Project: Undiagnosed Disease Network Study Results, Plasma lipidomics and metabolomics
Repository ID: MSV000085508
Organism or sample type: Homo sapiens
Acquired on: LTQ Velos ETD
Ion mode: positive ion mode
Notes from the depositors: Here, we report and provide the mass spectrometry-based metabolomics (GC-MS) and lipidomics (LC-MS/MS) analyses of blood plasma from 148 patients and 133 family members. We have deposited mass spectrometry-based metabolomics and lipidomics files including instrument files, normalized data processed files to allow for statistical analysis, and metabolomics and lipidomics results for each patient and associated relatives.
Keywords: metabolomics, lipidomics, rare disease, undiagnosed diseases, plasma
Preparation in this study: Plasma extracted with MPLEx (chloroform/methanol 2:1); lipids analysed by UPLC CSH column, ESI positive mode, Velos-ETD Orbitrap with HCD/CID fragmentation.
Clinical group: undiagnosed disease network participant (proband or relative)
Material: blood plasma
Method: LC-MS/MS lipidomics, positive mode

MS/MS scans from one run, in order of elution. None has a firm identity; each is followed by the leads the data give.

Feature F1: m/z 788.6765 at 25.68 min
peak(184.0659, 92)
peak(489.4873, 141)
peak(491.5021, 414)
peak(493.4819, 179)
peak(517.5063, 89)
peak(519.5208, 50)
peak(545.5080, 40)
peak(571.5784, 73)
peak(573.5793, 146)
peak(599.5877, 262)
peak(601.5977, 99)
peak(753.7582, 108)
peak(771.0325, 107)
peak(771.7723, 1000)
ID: Tentative composition C49H90NO6+. This scan alone may not settle the call.

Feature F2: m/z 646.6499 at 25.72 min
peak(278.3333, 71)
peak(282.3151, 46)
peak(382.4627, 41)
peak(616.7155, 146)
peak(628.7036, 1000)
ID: Composition C43H84NO2+; not identified further. This scan alone may not settle the call. Some main peaks are unassigned, so the spectrum may be mixed.

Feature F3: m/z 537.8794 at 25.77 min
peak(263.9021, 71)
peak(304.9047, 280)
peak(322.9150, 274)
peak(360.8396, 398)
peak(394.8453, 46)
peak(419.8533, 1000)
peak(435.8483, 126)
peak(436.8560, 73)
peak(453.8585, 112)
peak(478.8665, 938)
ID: Reads as inorganic or metal-containing ion.

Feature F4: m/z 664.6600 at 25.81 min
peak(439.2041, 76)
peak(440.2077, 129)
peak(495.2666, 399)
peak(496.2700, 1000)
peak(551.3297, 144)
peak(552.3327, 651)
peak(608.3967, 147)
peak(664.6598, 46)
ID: Tentative composition C43H86NO3+. Some main peaks are unassigned, so the spectrum may be mixed.

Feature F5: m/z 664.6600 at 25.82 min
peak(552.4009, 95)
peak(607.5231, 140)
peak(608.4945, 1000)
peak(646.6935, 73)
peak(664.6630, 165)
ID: Tentative composition C43H86NO3+. This scan alone may not settle the call. Some main peaks are unassigned, so the spectrum may be mixed.

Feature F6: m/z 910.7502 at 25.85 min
peak(93.0697, 40) C7H9+
peak(95.0856, 128) C7H11+
peak(109.1013, 76) C8H13+
peak(121.1016, 53) C9H13+
peak(123.1171, 60) C9H15+
peak(135.1171, 44) C10H15+
peak(161.1332, 42) C12H17+
peak(184.0737, 72)
peak(263.2375, 126) C18H31O+
peak(599.5047, 1000) C39H67O4+
ID: Tentative composition C57H100NO7+.

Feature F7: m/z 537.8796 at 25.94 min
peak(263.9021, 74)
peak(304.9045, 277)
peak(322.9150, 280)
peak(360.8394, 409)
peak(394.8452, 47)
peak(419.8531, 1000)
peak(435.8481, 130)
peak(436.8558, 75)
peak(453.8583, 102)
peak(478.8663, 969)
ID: Reads as inorganic or metal-containing ion.

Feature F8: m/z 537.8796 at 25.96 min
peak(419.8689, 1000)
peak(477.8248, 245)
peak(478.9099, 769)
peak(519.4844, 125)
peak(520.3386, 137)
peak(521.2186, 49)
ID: Reads as inorganic or metal-containing ion. This scan alone may not settle the call.

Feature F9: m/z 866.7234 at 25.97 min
peak(569.4879, 189)
peak(571.4720, 215) C37H63O4+
peak(573.5035, 50) C41H65O+
peak(595.4844, 96)
peak(597.5206, 142)
peak(599.5212, 71)
peak(831.7192, 69)
peak(849.7248, 1000) C55H95NO5+•
ID: Composition C55H96NO6+; not identified further. Likely class: Glycerolipids. This scan alone may not settle the call.

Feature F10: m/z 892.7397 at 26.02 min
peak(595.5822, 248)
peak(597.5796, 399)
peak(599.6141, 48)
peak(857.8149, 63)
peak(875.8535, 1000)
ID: Tentative composition C57H98NO6+. Some main peaks are unassigned, so the spectrum may be mixed.

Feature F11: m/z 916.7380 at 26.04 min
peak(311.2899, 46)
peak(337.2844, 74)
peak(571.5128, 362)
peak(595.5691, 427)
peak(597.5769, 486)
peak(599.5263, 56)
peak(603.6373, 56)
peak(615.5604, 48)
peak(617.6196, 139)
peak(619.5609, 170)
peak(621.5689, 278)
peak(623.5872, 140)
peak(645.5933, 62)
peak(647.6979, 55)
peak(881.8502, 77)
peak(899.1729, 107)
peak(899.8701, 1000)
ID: Tentative composition C59H98NO6+.

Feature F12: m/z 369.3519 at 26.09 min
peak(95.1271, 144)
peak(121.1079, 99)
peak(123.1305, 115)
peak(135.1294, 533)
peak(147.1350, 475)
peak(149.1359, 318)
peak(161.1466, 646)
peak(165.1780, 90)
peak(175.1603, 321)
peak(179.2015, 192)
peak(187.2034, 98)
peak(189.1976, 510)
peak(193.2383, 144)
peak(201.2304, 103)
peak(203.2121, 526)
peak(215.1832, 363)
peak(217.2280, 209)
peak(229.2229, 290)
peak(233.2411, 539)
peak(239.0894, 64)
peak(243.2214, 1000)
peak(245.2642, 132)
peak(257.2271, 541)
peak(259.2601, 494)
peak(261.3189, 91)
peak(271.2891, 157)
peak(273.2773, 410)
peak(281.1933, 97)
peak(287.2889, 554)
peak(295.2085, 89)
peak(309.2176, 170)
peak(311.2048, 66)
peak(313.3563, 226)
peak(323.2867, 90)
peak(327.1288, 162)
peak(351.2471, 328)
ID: Composition C27H45+; not identified further. This scan alone may not settle the call. Some main peaks are unassigned, so the spectrum may be mixed.

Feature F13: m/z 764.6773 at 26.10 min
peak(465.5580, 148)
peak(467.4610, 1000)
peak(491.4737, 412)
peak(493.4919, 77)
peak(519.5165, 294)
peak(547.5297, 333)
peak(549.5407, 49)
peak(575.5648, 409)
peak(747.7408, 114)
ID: Composition C47H90NO6+; not identified further. This scan alone may not settle the call.

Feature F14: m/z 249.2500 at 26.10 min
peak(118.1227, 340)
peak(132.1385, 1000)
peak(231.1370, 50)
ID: No formula scored well. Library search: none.

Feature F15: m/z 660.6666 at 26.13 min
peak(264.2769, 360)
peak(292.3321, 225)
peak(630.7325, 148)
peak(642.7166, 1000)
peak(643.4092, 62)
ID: Composition C44H86NO2+; not identified further. This scan alone may not settle the call. Some main peaks are unassigned, so the spectrum may be mixed.

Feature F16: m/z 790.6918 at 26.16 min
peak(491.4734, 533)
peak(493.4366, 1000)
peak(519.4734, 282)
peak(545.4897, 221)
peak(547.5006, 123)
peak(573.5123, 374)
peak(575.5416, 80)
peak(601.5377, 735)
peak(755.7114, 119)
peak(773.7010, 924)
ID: Composition C49H92NO6+; not identified further. This scan alone may not settle the call.
